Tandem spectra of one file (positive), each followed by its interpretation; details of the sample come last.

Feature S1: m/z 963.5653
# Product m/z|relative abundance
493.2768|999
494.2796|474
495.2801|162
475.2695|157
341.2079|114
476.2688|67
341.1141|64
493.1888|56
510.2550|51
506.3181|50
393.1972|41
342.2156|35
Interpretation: Tentative composition C50H84NaO16+. Confidence 0.84. Retention 396 s.
Peaks:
- 341.2079 C20H30NaO3+

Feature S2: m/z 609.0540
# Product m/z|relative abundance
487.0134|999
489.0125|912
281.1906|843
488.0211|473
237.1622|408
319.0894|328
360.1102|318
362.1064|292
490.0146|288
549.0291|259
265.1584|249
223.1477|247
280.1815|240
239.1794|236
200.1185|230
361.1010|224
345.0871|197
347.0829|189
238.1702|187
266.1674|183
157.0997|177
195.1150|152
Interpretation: Precursor loses C2H4O2 to 549.0291. No confident formula. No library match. Retention 347 s.

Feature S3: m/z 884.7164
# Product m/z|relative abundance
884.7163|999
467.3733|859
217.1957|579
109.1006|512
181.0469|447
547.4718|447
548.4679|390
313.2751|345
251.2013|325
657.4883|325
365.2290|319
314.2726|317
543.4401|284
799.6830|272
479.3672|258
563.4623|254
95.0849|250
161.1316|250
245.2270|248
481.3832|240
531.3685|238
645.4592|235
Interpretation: By mass alone: 109.1006 C8H13+, 95.0849 C7H11+. No confident formula. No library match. Retention 609 s.

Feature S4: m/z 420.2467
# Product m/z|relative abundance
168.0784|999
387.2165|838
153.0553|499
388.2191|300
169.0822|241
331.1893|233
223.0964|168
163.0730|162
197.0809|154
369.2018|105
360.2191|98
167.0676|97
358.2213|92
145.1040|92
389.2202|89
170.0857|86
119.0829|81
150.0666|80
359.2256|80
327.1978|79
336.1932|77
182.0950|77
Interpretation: By mass alone: 153.0553 C8H9O3+. Candidate ion formulas, none certain: C18H40NNaO6P+ (score 0.22, explains 83%). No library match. Retention 244 s.

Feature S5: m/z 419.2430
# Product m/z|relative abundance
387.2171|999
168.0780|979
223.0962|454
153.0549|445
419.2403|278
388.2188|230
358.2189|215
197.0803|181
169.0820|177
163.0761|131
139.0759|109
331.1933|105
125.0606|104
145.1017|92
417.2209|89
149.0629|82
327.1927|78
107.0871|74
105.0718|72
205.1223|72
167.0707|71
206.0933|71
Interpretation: Tentative composition C24H35O6+. Confidence 0.70. Retention 246 s.
Peaks:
- 125.0606 C7H9O2+
- 139.0759 C8H11O2+
- 145.1017 C11H13+
- 153.0549 C8H9O3+
- 163.0761 C10H11O2+
- 167.0707 C9H11O3+
- 168.0780 C9H12O3+•
- 197.0803 C10H13O4+
- 205.1223 C13H17O2+
- 223.0962 C12H15O4+
- 387.2171 C23H31O5+ (CH4O lost)
- 419.2403 C24H35O6+ precursor

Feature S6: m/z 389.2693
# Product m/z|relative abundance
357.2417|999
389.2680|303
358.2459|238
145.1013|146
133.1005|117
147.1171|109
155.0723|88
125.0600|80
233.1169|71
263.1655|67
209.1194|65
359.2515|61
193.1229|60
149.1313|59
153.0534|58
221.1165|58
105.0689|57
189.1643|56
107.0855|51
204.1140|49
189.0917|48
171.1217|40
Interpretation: C24H37O4+; most likely C24H36O4 as [M+H]+. No structure assigned. Confidence 0.80. Retention 425 s.
Peaks:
- 105.0689 C8H9+
- 107.0855 C8H11+
- 125.0600 C7H9O2+
- 133.1005 C10H13+
- 145.1013 C11H13+
- 147.1171 C11H15+
- 149.1313 C11H17+
- 189.0917 C12H13O2+
- 189.1643 C14H21+
- 193.1229 C12H17O2+
- 221.1165 C13H17O3+
- 233.1169 C14H17O3+
- 263.1655 C16H23O3+
- 357.2417 C23H33O3+ (CH4O lost)
- 389.2680 C24H37O4+ precursor

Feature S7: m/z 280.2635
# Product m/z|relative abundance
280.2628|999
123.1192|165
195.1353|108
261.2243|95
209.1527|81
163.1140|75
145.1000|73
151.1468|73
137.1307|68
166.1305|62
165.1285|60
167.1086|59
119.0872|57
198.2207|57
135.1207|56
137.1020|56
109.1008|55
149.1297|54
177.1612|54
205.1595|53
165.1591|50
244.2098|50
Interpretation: Tentative composition C18H34NO+. A better scan would help confirm this. Retention 451 s.

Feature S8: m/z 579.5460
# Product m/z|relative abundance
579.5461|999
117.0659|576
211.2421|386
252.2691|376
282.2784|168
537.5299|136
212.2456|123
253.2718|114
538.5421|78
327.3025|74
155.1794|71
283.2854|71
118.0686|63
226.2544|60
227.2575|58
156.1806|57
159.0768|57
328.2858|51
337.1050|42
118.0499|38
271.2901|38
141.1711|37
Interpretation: By mass alone: 155.1794 C11H23+, 118.0499 C4H8NO3+. Candidate ion formulas, none certain: C36H71N2O3+ (score 0.33, explains 63%). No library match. Retention 746 s.

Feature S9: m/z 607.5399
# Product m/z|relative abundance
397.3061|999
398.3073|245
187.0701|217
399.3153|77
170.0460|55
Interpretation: Candidate ion formulas, none certain: C37H71N2O4+ (score 0.23, explains 59%). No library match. Retention 731 s.

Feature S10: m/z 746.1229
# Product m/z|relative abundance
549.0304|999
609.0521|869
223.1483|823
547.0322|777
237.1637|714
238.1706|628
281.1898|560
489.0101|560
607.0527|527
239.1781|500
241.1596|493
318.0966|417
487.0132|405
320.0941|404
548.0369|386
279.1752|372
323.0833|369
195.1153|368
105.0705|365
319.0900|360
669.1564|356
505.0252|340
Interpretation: By mass alone: 105.0705 C8H9+. No confident formula. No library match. Retention 347 s.

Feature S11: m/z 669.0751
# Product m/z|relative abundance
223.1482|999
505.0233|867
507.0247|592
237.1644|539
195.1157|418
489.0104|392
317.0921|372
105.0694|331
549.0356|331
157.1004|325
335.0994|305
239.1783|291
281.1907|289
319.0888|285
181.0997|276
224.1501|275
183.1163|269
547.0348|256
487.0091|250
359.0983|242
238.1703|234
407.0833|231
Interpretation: Precursor loses C6H12O6 to 489.0104. By mass alone: 105.0694 C8H9+. No confident formula. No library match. Retention 350 s.

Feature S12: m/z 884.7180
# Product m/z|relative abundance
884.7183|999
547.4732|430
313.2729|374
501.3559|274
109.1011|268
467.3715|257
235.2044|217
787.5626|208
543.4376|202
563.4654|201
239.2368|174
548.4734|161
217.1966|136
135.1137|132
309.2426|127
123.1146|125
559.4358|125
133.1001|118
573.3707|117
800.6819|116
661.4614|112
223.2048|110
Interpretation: By mass alone: 109.1011 C8H13+. No confident formula. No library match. Retention 642 s.

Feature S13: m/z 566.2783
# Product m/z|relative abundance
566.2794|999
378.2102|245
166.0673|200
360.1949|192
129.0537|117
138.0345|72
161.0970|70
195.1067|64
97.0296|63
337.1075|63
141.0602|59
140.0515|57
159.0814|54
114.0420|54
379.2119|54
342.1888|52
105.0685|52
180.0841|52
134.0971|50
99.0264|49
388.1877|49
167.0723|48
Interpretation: By mass alone: 134.0971 C9H12N+. No confident formula. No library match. Retention 204 s.

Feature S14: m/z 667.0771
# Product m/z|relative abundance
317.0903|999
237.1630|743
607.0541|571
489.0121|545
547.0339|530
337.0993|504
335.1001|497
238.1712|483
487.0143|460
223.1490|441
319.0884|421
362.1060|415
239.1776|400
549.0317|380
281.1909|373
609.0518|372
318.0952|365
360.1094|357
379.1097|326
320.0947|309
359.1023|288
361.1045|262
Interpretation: Precursor loses C2H4O2 to 607.0541, C6H12O6 to 487.0143. No confident formula. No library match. Retention 347 s.

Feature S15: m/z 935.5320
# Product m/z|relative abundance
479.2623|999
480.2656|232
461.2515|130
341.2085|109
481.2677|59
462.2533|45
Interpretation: Tentative composition C48H80NaO16+. Confidence 0.57. Retention 394 s.
Peaks:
- 341.2085 C20H30NaO3+

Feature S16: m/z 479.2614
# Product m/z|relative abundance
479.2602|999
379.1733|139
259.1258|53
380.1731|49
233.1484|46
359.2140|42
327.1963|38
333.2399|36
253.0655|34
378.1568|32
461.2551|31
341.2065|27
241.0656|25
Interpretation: Tentative composition C24H40NaO8+. Retention 217 s.

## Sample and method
Organism: Cyanobacteria
Instrument: maXis
Data set: Cyanobacteria Plate 32 33 34
Tags: cyanobacterial extracts
Accession: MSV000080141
